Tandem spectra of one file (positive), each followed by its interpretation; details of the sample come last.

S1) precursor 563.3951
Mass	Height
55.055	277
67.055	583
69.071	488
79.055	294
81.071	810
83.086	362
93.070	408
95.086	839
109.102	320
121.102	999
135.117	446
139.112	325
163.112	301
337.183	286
Low-mass fragments fit 95.086 C7H11+, 93.070 C7H9+, 81.071 C6H9+, 69.071 C5H9+, 67.055 C5H7+. No formula scored well. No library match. RT 7.5 min.

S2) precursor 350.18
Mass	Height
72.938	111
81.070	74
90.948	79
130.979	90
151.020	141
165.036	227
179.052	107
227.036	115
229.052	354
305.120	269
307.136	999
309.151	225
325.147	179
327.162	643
Low-mass fragments fit 81.070 C6H9+. No formula scored well. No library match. RT 7.2 min.

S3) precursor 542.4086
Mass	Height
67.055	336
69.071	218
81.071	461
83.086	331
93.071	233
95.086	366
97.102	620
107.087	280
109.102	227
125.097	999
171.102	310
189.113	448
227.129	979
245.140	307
Low-mass fragments fit 125.097 C8H13O+, 97.102 C7H13+, 95.086 C7H11+, 81.071 C6H9+, 67.055 C5H7+. No formula scored well. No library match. RT 7.5 min.

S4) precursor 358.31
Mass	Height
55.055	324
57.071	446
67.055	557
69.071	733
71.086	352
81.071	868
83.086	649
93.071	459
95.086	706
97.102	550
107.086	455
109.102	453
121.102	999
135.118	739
Low-mass fragments fit 95.086 C7H11+, 83.086 C6H11+, 81.071 C6H9+, 69.071 C5H9+, 67.055 C5H7+. No formula scored well. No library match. RT 7.6 min.

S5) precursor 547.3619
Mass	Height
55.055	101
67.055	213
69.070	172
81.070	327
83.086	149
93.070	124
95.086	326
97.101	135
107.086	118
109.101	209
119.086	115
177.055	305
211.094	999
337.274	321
Low-mass fragments fit 109.101 C8H13+, 95.086 C7H11+, 81.070 C6H9+, 69.070 C5H9+, 67.055 C5H7+. No formula scored well. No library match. RT 7.5 min.

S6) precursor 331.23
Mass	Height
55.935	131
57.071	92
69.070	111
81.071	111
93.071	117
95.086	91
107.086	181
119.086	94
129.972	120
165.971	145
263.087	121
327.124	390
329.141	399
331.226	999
Low-mass fragments fit 119.086 C9H11+, 107.086 C8H11+, 93.071 C7H9+, 81.071 C6H9+, 69.070 C5H9+. No formula scored well. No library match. RT 6.9 min.

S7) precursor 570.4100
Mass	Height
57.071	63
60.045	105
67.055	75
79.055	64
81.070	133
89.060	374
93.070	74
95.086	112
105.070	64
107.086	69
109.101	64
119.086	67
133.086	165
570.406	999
Low-mass fragments fit 95.086 C7H11+, 89.060 C4H9O2+, 81.070 C6H9+, 67.055 C5H7+, 60.045 C2H6NO+. Often a marker: 89.060 (polyethylene glycol unit); isomers are possible. No formula scored well. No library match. RT 7.3 min.

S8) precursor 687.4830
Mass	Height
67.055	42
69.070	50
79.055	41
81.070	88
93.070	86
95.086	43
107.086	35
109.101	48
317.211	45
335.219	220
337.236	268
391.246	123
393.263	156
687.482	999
Low-mass fragments fit 109.101 C8H13+, 95.086 C7H11+, 93.070 C7H9+, 81.070 C6H9+, 69.070 C5H9+. No formula scored well. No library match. RT 7.2 min.

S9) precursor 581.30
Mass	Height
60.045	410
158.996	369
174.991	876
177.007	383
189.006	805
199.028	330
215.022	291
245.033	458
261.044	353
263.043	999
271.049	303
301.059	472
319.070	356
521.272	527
Low-mass fragments fit 60.045 C2H6NO+. No formula scored well. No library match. RT 7.5 min.

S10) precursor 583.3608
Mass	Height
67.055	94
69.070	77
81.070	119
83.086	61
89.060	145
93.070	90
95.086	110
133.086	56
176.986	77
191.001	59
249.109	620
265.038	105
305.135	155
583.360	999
Low-mass fragments fit 95.086 C7H11+, 93.070 C7H9+, 89.060 C4H9O2+, 81.070 C6H9+, 67.055 C5H7+. Often a marker: 89.060 (polyethylene glycol unit); isomers are possible. No formula scored well. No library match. RT 7.5 min.

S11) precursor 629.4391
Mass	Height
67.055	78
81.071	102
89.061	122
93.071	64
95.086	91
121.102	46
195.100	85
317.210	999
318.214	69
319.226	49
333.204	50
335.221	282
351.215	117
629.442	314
Low-mass fragments fit 95.086 C7H11+, 93.071 C7H9+, 89.061 C4H9O2+, 81.071 C6H9+, 67.055 C5H7+. No formula scored well. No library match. RT 7.3 min.

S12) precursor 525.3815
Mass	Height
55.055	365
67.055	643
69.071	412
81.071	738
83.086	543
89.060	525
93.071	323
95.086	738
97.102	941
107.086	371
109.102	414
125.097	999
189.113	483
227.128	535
Low-mass fragments fit 125.097 C8H13O+, 97.102 C7H13+, 95.086 C7H11+, 81.071 C6H9+, 67.055 C5H7+. No formula scored well. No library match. RT 7.5 min.

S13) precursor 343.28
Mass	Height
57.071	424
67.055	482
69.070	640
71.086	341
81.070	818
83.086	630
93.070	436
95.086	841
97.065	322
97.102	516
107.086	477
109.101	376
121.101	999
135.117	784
Low-mass fragments fit 97.102 C7H13+, 95.086 C7H11+, 83.086 C6H11+, 81.070 C6H9+, 69.070 C5H9+. No formula scored well. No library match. RT 7.2 min.

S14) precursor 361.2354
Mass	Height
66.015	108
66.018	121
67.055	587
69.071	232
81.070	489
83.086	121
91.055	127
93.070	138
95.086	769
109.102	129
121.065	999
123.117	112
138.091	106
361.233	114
Low-mass fragments fit 121.065 C8H9O+, 95.086 C7H11+, 81.070 C6H9+, 69.071 C5H9+, 67.055 C5H7+. No formula scored well. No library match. RT 6.6 min.

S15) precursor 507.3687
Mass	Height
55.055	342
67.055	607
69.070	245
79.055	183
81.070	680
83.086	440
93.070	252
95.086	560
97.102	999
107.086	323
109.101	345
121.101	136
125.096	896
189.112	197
Low-mass fragments fit 97.102 C7H13+, 95.086 C7H11+, 83.086 C6H11+, 81.070 C6H9+, 67.055 C5H7+. No formula scored well. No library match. RT 7.5 min.

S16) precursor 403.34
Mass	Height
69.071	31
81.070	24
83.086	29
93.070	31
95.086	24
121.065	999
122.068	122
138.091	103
Low-mass fragments fit 121.065 C8H9O+. No formula scored well. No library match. RT 7.5 min.

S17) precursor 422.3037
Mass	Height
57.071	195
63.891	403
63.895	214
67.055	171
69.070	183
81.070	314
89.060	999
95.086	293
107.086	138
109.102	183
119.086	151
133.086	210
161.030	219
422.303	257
Low-mass fragments fit 95.086 C7H11+, 89.060 C4H9O2+, 81.070 C6H9+, 69.070 C5H9+, 57.071 C4H9+. Often a marker: 89.060 (polyethylene glycol unit); isomers are possible. No formula scored well. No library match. RT 7.0 min.

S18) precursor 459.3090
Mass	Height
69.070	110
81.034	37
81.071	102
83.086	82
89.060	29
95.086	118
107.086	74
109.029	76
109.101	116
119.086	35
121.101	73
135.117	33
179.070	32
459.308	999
Low-mass fragments fit 109.101 C8H13+, 95.086 C7H11+, 83.086 C6H11+, 81.071 C6H9+, 69.070 C5H9+. No formula scored well. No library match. RT 6.9 min.

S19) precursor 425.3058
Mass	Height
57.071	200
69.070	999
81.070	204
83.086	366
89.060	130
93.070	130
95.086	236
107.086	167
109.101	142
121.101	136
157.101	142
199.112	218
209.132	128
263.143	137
Low-mass fragments fit 95.086 C7H11+, 83.086 C6H11+, 81.070 C6H9+, 69.070 C5H9+, 57.071 C4H9+. No formula scored well. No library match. RT 6.7 min.

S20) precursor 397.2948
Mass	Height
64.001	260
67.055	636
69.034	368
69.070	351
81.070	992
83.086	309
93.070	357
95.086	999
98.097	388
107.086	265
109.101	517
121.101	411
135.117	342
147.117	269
Low-mass fragments fit 109.101 C8H13+, 98.097 C6H12N+, 95.086 C7H11+, 81.070 C6H9+, 67.055 C5H7+. No formula scored well. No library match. RT 6.5 min.

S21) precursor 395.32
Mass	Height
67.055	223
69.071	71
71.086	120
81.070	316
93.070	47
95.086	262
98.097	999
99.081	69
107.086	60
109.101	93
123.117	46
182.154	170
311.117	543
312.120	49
Low-mass fragments fit 98.097 C6H12N+, 95.086 C7H11+, 81.070 C6H9+, 71.086 C5H11+, 67.055 C5H7+. No formula scored well. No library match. RT 6.7 min.

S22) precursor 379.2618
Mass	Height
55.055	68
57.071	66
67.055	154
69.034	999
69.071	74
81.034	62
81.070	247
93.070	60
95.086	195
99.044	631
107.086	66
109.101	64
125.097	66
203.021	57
Low-mass fragments fit 99.044 C5H7O2+, 95.086 C7H11+, 81.070 C6H9+, 69.034 C4H5O+, 67.055 C5H7+. No formula scored well. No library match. RT 6.5 min.

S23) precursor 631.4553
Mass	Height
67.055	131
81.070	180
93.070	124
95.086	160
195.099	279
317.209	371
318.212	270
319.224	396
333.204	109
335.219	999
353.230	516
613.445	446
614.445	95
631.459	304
Low-mass fragments fit 95.086 C7H11+, 93.070 C7H9+, 81.070 C6H9+, 67.055 C5H7+. No formula scored well. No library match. RT 7.2 min.

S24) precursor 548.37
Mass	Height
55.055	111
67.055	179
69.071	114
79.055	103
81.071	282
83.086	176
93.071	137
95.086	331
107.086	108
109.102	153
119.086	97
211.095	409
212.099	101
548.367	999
Low-mass fragments fit 109.102 C8H13+, 95.086 C7H11+, 83.086 C6H11+, 81.071 C6H9+, 67.055 C5H7+. No formula scored well. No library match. RT 7.5 min.

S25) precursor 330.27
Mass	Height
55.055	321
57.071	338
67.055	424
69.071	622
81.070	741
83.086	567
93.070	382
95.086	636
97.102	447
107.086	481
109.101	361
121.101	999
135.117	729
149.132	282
Low-mass fragments fit 107.086 C8H11+, 95.086 C7H11+, 83.086 C6H11+, 81.070 C6H9+, 69.071 C5H9+. No formula scored well. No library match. RT 6.9 min.

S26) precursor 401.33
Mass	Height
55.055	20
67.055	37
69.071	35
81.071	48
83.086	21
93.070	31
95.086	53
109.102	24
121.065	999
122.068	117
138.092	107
Low-mass fragments fit 121.065 C8H9O+, 95.086 C7H11+. No formula scored well. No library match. RT 7.0 min.

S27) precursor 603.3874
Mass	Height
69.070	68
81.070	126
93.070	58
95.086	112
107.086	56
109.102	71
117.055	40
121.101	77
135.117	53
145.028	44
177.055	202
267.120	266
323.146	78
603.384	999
Low-mass fragments fit 109.102 C8H13+, 95.086 C7H11+, 93.070 C7H9+, 81.070 C6H9+, 69.070 C5H9+. No formula scored well. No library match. RT 7.5 min.

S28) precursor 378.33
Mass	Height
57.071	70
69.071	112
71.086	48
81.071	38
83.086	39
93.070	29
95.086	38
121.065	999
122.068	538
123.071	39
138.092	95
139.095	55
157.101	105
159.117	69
Low-mass fragments fit 157.101 C12H13+, 138.092 C8H12NO+, 121.065 C8H9O+, 69.071 C5H9+, 57.071 C4H9+. No formula scored well. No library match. RT 7.4 min.

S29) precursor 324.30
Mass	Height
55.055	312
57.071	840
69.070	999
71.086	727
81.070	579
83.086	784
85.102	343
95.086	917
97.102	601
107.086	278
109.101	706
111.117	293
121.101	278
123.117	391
Low-mass fragments fit 95.086 C7H11+, 83.086 C6H11+, 71.086 C5H11+, 69.070 C5H9+, 57.071 C4H9+. No formula scored well. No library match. RT 6.4 min.

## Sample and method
Organism or sample type: Euphorbiaceae
Mass spectrometer: Q-Exactive Plus
Preparation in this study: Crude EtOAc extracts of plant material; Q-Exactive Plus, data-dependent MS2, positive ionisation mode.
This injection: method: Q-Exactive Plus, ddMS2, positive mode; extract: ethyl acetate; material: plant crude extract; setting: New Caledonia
Title: New Caledonian Euphorbiaceae part1
Accession: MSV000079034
